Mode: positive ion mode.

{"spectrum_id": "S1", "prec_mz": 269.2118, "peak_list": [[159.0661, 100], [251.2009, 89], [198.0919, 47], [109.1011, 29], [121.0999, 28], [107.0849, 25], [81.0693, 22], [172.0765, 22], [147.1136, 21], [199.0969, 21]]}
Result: Ion formula probably C16H29O3+. A better scan would help confirm this. It comes off at 271 s.

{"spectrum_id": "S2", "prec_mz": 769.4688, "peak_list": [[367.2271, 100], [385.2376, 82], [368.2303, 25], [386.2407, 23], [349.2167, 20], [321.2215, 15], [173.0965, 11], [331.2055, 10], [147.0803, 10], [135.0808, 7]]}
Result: Ion formula probably C48H65O8+. Estimated probability 0.82. It comes off at 273 s.
Fragment ions: m/z 135.0808 C9H11O+; m/z 147.0803 C10H11O+; m/z 173.0965 C12H13O+; m/z 321.2215 C23H29O+; m/z 331.2055 C24H27O+; m/z 349.2167 C24H29O2+; m/z 367.2271 C24H31O3+; m/z 385.2376 C24H33O4+

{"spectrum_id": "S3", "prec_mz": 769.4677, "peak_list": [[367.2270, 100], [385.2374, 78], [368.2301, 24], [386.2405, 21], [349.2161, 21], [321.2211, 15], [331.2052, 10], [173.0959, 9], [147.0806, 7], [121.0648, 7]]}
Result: Ion formula probably C48H65O8+. Estimated probability 0.82. It comes off at 274 s.
Fragment ions: m/z 121.0648 C8H9O+; m/z 147.0806 C10H11O+; m/z 173.0959 C12H13O+; m/z 321.2211 C23H29O+; m/z 331.2052 C24H27O+; m/z 349.2161 C24H29O2+; m/z 367.2270 C24H31O3+; m/z 385.2374 C24H33O4+

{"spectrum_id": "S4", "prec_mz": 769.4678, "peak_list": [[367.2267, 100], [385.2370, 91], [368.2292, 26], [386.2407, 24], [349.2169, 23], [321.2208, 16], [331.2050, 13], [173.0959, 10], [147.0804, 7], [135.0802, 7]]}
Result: Ion formula probably C48H65O8+. Estimated probability 0.82. It comes off at 275 s.
Fragment ions: m/z 135.0802 C9H11O+; m/z 147.0804 C10H11O+; m/z 173.0959 C12H13O+; m/z 321.2208 C23H29O+; m/z 331.2050 C24H27O+; m/z 349.2169 C24H29O2+; m/z 367.2267 C24H31O3+; m/z 385.2370 C24H33O4+

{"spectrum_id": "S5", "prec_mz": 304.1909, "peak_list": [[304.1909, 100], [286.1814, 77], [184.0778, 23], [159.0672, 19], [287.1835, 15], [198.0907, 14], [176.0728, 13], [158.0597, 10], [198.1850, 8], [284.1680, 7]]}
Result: Ion formula probably C18H26NO3+. It comes off at 276 s.

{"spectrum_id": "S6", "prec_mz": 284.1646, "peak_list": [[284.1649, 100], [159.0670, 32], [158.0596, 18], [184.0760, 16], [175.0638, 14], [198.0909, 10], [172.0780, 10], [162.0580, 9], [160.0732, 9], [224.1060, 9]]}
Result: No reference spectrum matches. Tentative formulas, best first: C18H22NO2+, score 0.83. Top candidate: [M+H]+ of C18H21NO2. If C18H22NO2+: fragments: 224.1060 C15H14NO+, 198.0909 C13H12NO+, 184.0760 C12H10NO+, 158.0596 C10H8NO+. It comes off at 278 s.

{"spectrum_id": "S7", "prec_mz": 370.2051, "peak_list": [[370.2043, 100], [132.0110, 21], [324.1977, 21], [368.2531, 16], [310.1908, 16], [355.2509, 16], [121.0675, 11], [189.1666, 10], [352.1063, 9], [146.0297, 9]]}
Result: Ion formula probably C19H32NO4S+. A better scan would help confirm this. It comes off at 278 s.

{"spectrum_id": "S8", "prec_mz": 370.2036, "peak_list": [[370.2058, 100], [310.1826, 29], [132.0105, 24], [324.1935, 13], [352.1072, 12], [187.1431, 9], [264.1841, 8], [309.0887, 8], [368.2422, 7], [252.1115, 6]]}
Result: Ion formula probably C19H32NO4S+. A better scan would help confirm this. It comes off at 279 s.

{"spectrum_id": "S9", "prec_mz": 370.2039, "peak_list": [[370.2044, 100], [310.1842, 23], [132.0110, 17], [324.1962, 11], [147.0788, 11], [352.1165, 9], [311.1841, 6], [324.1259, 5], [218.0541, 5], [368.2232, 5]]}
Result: Ion formula probably C19H32NO4S+. A better scan would help confirm this. It comes off at 280 s.

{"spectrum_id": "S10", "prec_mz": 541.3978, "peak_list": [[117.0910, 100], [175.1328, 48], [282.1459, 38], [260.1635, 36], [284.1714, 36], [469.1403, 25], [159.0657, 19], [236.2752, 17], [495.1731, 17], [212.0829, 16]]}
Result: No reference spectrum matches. No confident formula. By mass alone: 117.0910 C6H13O2+. It comes off at 280 s.

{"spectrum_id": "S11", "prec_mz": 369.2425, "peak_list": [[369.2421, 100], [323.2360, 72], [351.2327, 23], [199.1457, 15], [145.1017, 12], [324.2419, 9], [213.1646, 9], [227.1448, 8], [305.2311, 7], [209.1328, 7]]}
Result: Composition C24H33O3+; not identified further. A better scan would help confirm this. Estimated probability 0.95. It comes off at 282 s.
Fragment ions: m/z 145.1017 C11H13+; m/z 209.1328 C16H17+; m/z 323.2360 C23H31O+ (CH2O2 lost); m/z 369.2421 C24H33O3+ (precursor)

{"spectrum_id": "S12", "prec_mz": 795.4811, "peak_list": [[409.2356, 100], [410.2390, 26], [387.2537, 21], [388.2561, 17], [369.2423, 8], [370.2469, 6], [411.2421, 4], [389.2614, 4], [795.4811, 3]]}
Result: Ion formula probably C48H68NaO8+. Likely class: Steroids and steroid derivatives. Estimated probability 0.77. It comes off at 283 s.
Fragment ions: m/z 369.2423 C24H33O3+; m/z 387.2537 C24H35O4+; m/z 388.2561 C22H37NaO4+•; m/z 795.4811 C48H68NaO8+ (precursor)

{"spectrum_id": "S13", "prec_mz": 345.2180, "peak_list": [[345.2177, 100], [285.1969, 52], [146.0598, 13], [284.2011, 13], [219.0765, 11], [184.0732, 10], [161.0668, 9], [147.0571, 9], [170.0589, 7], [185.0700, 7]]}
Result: Ion formula probably C20H29N2O3+. A better scan would help confirm this. It comes off at 285 s.

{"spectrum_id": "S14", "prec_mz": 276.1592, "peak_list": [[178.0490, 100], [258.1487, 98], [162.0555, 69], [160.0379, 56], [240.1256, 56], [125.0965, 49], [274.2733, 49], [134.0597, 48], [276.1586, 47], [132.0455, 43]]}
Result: Likely formula C16H21NO3 ([M+H]+, ion C16H22NO3+). It comes off at 286 s.

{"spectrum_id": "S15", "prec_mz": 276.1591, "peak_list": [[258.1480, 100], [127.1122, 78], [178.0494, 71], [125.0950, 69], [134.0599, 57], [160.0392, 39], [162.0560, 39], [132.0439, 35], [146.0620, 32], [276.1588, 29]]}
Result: Likely formula C16H21NO3 ([M+H]+, ion C16H22NO3+). Estimated probability 0.76. It comes off at 287 s.
Possible structures for C16H21NO3 [M+H]+ (probability): 3-Heptyl-3-hydroxy-2,4(1H,3H)-quinoline-dione, CCCCCCCC1(O)C(=O)c2ccccc2N=C1O 0.28; other 0.72
Fragment ions: m/z 125.0950 C8H13O+; m/z 127.1122 C8H15O+; m/z 132.0439 C8H6NO+; m/z 134.0599 C8H8NO+; m/z 160.0392 C9H6NO2+; m/z 178.0494 C9H8NO3+ (C7H14 lost); m/z 258.1480 C16H20NO2+ (H2O lost); m/z 276.1588 C16H22NO3+ (precursor)

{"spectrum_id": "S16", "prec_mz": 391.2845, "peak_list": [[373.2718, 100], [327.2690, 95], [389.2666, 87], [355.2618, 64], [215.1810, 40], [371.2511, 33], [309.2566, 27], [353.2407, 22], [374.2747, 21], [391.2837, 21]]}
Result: Composition C24H39O4+; not identified further. A better scan would help confirm this. It comes off at 287 s.

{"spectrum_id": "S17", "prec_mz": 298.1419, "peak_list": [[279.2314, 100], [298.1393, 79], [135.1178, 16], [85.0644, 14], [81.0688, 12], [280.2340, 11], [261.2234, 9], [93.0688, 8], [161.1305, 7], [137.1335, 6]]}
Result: Composition C16H21NNaO3+; not identified further. Another ion of the same compound would help confirm this. It comes off at 287 s.

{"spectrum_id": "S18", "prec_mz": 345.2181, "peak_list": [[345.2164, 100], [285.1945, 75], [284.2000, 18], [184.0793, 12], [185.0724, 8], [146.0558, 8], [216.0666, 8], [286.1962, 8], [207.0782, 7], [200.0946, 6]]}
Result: Likely formula C20H28N2O3 ([M+H]+, ion C20H29N2O3+). A better scan would help confirm this. Estimated probability 0.77. It comes off at 287 s.
Fragment ions: m/z 284.2000 C19H26NO+ (CH3NO2 lost); m/z 285.1945 C18H25N2O+ (C2H4O2 lost); m/z 345.2164 C20H29N2O3+ (precursor)

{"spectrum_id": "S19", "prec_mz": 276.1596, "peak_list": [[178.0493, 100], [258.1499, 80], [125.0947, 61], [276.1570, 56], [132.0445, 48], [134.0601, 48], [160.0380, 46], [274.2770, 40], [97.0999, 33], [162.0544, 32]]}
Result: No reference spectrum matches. No confident formula. Losses from the precursor: H2O to 258.1499. It comes off at 288 s.

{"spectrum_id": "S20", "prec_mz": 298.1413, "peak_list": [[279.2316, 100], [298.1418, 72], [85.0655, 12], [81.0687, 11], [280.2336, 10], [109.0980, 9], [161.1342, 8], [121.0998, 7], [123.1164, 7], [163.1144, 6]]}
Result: Composition C16H21NNaO3+; not identified further. Another ion of the same compound would help confirm this. Much of the strong signal is not assigned to this ion. It comes off at 288 s.

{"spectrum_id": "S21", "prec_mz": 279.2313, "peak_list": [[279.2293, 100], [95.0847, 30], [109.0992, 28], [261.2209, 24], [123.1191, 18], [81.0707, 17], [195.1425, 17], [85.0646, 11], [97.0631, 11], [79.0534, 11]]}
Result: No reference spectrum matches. No confident formula. Losses from the precursor: H2O to 261.2209. By mass alone: 95.0847 C7H11+, 85.0646 C5H9O+. It comes off at 288 s.

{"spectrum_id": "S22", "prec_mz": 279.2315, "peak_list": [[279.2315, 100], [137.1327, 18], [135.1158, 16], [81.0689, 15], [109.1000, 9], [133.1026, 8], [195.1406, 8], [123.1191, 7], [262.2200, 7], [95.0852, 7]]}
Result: Composition C18H31O2+; not identified further. It comes off at 289 s.

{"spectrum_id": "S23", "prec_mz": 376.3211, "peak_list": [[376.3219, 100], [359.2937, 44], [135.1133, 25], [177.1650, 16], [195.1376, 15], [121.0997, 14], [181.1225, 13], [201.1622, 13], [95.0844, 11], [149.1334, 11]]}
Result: Ion formula probably C24H42NO2+. It comes off at 289 s.

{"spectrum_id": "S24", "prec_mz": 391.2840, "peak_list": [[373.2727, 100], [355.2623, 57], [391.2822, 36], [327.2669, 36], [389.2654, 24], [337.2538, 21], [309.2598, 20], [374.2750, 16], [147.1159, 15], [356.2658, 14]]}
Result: [M+H]+ of C24H38O4; best candidate, uncertain: 12-Ketolithocholic acid, CC(CCC(=O)O)C1CCC2C3CCC4CC(O)CCC4(C)C3CC(=O)C12C. Likely class: Steroids and steroid derivatives. Estimated probability 0.57. It comes off at 290 s.
Possible structures for C24H38O4 [M+H]+ (probability): 12-Ketolithocholic acid, CC(CCC(=O)O)C1CCC2C3CCC4CC(O)CCC4(C)C3CC(=O)C12C 0.57; CC(CCC(=O)O)C1CCC2C3CCC4CCCCC4(C)C3C(=O)C(O)C12C 0.07; 3beta-Hydroxy-11-oxo-5beta-cholan-24-oic Acid, CC(CCC(=O)O)C1CCC2C3CCC4CC(O)CCC4(C)C3C(=O)CC12C 0.04; 3a,7k-chenodeoxy-cholic-acid, CC(CCC(=O)O)C1CCC2C3C(=O)CC4CC(O)CCC4(C)C3CCC12C 0.04; 7beta-Hydroxy-12-oxo-5beta-cholan-24-oic Acid, CC(CCC(=O)O)C1CCC2C3C(O)CC4CCCCC4(C)C3CC(=O)C12C 0.04; other 0.24
Fragment ions: m/z 147.1159 C11H15+; m/z 327.2669 C23H35O+ (CH2O2 + H2O lost); m/z 355.2623 C24H35O2+ (2 H2O lost); m/z 373.2727 C24H37O3+ (H2O lost); m/z 391.2822 C24H39O4+ (precursor)

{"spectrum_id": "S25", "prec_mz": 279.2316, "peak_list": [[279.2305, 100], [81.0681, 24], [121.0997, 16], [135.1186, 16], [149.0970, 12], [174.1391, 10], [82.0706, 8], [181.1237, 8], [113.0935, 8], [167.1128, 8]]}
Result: Composition C18H31O2+; not identified further. It comes off at 290 s.

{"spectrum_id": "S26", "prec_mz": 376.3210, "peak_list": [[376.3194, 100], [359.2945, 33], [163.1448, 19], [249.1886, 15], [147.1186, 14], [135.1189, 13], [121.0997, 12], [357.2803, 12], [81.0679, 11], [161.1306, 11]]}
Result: Ion formula probably C24H42NO2+. It comes off at 290 s.

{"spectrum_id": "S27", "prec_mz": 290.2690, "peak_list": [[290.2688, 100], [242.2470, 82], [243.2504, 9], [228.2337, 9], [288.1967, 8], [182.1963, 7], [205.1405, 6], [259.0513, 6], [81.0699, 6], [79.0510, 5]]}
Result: Ion formula probably C16H36NO3+. Estimated probability 0.84. It comes off at 290 s.
Possible structures (probability): 16-hydroxypalmitic acid, O=C(O)CCCCCCCCCCCCCCCO as [M+NH4]+ 0.23; N,N-bis(2-hydroxyethyl)dodecan-1-amine oxide, CCCCCCCCCCCC[N+]([O-])(CCO)CCO as [M+H]+ 0.07; dodecyl-hydroxy-bis(2-hydroxyethyl)azanium, CCCCCCCCCCCC[N+](O)(CCO)CCO as [M]+ 0.03; other 0.67
Fragment ions: m/z 81.0699 C6H9+; m/z 242.2470 C15H32NO+ (CH4O2 lost); m/z 290.2688 C16H36NO3+ (precursor)

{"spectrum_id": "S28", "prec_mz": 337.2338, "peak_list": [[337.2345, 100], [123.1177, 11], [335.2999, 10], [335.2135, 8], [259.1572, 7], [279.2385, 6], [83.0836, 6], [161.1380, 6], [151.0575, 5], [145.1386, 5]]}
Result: Ion formula probably C18H34NaO4+. Another ion of the same compound would help confirm this. It comes off at 290 s.

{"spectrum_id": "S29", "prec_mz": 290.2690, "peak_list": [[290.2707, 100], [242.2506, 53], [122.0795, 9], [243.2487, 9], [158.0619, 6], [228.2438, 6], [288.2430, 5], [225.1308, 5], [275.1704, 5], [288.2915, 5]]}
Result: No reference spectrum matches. No confident formula. It comes off at 291 s.

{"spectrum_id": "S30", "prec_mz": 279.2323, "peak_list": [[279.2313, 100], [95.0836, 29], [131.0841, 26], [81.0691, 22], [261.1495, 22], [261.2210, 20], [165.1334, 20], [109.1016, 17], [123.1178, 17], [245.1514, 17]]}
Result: Ion formula probably C18H31O2+. It comes off at 291 s.

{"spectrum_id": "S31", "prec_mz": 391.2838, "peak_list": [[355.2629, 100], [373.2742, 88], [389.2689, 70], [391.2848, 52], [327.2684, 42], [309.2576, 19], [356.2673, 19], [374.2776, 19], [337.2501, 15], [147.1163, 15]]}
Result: [M+H]+ of C24H38O4; best candidate, uncertain: 12-Ketolithocholic acid, CC(CCC(=O)O)C1CCC2C3CCC4CC(O)CCC4(C)C3CC(=O)C12C. Likely class: Steroids and steroid derivatives. Estimated probability 0.56. It comes off at 292 s.
Possible structures for C24H38O4 [M+H]+ (probability): 12-Ketolithocholic acid, CC(CCC(=O)O)C1CCC2C3CCC4CC(O)CCC4(C)C3CC(=O)C12C 0.56; CC(CCC(=O)O)C1CCC2C3CCC4CCCCC4(C)C3C(=O)C(O)C12C 0.07; 3beta-Hydroxy-11-oxo-5beta-cholan-24-oic Acid, CC(CCC(=O)O)C1CCC2C3CCC4CC(O)CCC4(C)C3C(=O)CC12C 0.04; 3a,7k-chenodeoxy-cholic-acid, CC(CCC(=O)O)C1CCC2C3C(=O)CC4CC(O)CCC4(C)C3CCC12C 0.04; 7beta-Hydroxy-12-oxo-5beta-cholan-24-oic Acid, CC(CCC(=O)O)C1CCC2C3C(O)CC4CCCCC4(C)C3CC(=O)C12C 0.04; other 0.25
Fragment ions: m/z 147.1163 C11H15+; m/z 309.2576 C23H33+ (CH6O4 lost); m/z 327.2684 C23H35O+ (CH2O2 + H2O lost); m/z 355.2629 C24H35O2+ (2 H2O lost); m/z 373.2742 C24H37O3+ (H2O lost); m/z 391.2848 C24H39O4+ (precursor)

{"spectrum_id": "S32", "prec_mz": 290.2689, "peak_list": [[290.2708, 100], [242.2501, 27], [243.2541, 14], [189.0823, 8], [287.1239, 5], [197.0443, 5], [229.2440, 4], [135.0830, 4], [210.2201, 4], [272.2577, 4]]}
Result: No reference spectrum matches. No confident formula. Losses from the precursor: H2O to 272.2577. It comes off at 292 s.

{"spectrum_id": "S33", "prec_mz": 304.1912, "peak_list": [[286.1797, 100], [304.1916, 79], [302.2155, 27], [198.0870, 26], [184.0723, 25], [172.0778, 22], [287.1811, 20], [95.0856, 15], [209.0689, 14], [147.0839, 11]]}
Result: Composition C18H26NO3+; not identified further. A better scan would help confirm this. It comes off at 292 s.

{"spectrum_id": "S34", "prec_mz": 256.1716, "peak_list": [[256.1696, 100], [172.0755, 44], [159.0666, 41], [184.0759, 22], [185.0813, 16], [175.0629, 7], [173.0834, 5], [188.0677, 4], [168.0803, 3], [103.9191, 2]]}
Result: Reads as calcium adduct ion (CaC13H28O2+). Estimated probability 0.65. It comes off at 293 s.

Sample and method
Sample origin: Homo sapiens
MS platform: maXis
Study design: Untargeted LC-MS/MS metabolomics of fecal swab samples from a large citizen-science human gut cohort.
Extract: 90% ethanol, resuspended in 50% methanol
Material: feces
Project: AmericanGut3K dataset
Tags: Fecal
